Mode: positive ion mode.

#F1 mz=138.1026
strong (>30%): 56.050 [C3H6N+] 96.056 [C4H6N3+] 98.048 98.071 [C4H8N3+] 122.071 [C6H8N3+] 138.103 [precursor]
medium (5-30%): 55.030 [C2H3N2+] 58.029 81.045 [C4H5N2+] 95.060 [C5H7N2+] 97.076 [C5H9N2+] 98.097 [C6H12N+] 111.092 [C6H11N2+] 121.076 [C7H9N2+]
Interpretation: Likely formula C7H11N3 ([M+H]+, ion C7H12N3+). Confidence 0.81. Elutes at 443 s.

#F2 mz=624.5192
strong (>30%): 313.274 [C19H37O3+] 327.253 [C19H35O4+]
medium (5-30%): 57.070 [C4H9+] 67.055 [C5H7+] 71.050 [C4H7O+] 71.086 [C5H11+] 81.070 [C6H9+] 83.086 [C6H11+] 85.101 [C6H13+] 91.892 95.086 [C7H11+] 109.101 [C8H13+] 314.277 407.317 [C25H43O4+]
Interpretation: Ion formula probably C37H70NO6+. Elutes at 445 s.

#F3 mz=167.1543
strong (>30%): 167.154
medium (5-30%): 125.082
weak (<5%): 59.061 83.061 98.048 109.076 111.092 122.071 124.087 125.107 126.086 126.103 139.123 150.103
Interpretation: The ion is C10H19N2+. Another ion of the same compound would help confirm this. Elutes at 452 s.

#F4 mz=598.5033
strong (>30%): 225.076 [C11H13O5+]
medium (5-30%): 57.070 [C4H9+] 67.055 [C5H7+] 74.097 81.070 [C6H9+] 89.060 95.086 [C7H11+] 151.076 [C9H11O2+] 161.060 [C10H9O2+] 179.070 [C10H11O3+] 197.081 [C10H13O4+] 207.065 [C11H11O4+] 255.850 257.212 [C15H29O3+]
Interpretation: Ion formula probably C35H68NO6+. Elutes at 452 s.

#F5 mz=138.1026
strong (>30%): 56.050 [C3H6N+] 98.048 98.071 [C4H8N3+] 122.071 [C6H8N3+] 138.103 [precursor]
medium (5-30%): 55.030 [C2H3N2+] 57.045 [C2H5N2+] 58.029 81.045 [C4H5N2+] 95.060 [C5H7N2+] 96.056 [C4H6N3+] 97.076 [C5H9N2+] 111.092 [C6H11N2+] 121.076 [C7H9N2+]
Interpretation: Likely formula C7H11N3 ([M+H]+, ion C7H12N3+). Confidence 0.81. Elutes at 453 s.

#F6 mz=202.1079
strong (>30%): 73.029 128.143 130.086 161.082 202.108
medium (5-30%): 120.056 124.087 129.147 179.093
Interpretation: The ion is C9H16NO4+. This scan alone may not settle the call. Elutes at 454 s.

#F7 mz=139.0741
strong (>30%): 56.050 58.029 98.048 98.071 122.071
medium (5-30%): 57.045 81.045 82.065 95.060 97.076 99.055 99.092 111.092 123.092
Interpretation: Fragments with one fitting formula: 122.071 C6H8N3+, 99.055 C4H7N2O+, 98.071 C4H8N3+, 97.076 C5H9N2+, 95.060 C5H7N2+, 82.065 C5H8N+, 81.045 C4H5N2+. Elutes at 459 s.

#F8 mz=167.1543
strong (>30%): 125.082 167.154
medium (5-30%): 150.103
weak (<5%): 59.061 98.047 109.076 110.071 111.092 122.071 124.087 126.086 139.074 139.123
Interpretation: Ion formula probably C10H19N2+. Another ion of the same compound would help confirm this. Elutes at 462 s.

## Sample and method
Sample origin: Homo sapiens
Acquired on: Q Exactive
Sample metadata: material: human milk
Keywords: Human milk, Breastmilk
